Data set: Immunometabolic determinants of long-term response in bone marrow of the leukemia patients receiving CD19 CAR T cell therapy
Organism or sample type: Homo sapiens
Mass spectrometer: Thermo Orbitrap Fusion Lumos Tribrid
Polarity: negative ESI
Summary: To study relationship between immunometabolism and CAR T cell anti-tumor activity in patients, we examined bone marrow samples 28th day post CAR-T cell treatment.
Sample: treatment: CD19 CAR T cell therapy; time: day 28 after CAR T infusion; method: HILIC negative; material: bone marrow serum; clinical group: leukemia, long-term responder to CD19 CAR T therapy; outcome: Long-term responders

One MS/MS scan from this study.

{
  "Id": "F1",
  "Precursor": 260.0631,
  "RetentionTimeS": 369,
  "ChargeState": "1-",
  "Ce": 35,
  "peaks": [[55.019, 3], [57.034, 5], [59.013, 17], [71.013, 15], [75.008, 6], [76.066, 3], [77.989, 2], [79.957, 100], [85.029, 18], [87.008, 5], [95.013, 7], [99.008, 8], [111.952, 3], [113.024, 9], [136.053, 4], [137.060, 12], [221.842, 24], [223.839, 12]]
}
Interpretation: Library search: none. Formula: undetermined. Low-mass fragments fit 137.060 C8H9O2-, 113.024 C5H5O3-, 99.008 C4H3O3-, 95.013 C5H3O2-, 85.029 C4H5O2-, 75.008 C2H3O3-, 71.013 C3H3O2-, 59.013 C2H3O2-, 57.034 C3H5O-.
